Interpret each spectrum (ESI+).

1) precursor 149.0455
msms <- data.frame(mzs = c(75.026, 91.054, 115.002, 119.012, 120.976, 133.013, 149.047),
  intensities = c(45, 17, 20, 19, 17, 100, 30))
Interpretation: Small ions: 91.054 C7H7+. Formula candidates: C6H13S2+, score 0.46. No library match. Observed at 3.3 min.

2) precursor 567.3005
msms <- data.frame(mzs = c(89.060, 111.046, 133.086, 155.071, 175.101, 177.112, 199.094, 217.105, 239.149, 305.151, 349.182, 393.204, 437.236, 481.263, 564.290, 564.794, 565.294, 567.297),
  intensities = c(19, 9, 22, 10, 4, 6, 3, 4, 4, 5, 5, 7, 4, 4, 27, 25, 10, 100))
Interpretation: Small ions: 133.086 C6H13O3+, 89.060 C4H9O2+. Formula: undetermined. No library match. Observed at 3.8 min.

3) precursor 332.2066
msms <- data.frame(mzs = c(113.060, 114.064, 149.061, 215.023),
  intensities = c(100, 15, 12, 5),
  ion = c("C6H9O2+", NA, NA, NA))
Interpretation: Ion formula probably C16H30NO6+. (p = 0.70). Observed at 5.2 min.
Ranked candidates for C16H26O6 [M+NH4]+: 0.38 C=C(C)C(=O)OCCOCCCCOCCOC(=O)C(=C)C; 0.62 something else

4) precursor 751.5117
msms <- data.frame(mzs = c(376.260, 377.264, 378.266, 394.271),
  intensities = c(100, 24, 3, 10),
  ion = c("C21H34N3O3+", NA, NA, "C21H36N3O4+"))
Interpretation: Tentatively CC(C)(C)C(=O)Nc1cc(NC(=O)C(C)(C)C)cc(NC(=O)C(C)(C)C)c1 (C21H33N3O3, [2M+H]+). Another ion of the same compound would help confirm this. (p = 0.53). Observed at 5.6 min.

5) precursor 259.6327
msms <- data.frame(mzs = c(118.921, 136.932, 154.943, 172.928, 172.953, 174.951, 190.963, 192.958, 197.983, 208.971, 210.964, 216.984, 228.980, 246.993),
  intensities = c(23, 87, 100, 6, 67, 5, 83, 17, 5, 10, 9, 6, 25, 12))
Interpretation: Reads as inorganic or metal-containing ion. (p = 0.80). Observed at 6.7 min.

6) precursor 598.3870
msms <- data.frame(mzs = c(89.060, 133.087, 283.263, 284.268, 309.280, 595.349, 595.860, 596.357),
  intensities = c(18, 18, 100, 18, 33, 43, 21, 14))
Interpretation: Small ions: 133.087 C6H13O3+, 89.060 C4H9O2+. Formula: undetermined. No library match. Observed at 7.6 min.

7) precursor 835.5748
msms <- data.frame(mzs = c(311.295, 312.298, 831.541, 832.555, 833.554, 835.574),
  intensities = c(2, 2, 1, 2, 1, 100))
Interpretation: Tentatively CCCCCCCCCCCCCCCCCC(=O)OCCOCCOCCOCCOCCOCCOCCOCCOCCOCCOCCOCCO or a related isomer (C42H84O14, [M+Na]+). Observed at 8.9 min.

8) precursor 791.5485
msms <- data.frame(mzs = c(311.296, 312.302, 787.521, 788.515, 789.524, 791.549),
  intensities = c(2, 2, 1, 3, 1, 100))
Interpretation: Ion formula C40H80NaO13+; adduct and structure open. Another ion of the same compound would help confirm this. Observed at 8.9 min.

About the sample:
Species: Leptospira
MS platform: maXis
Strain: Paris
Medium: minimal medium
Method: C18 LC-MS/MS positive mode, maXis
Dataset: Leptospira-media-test
Repository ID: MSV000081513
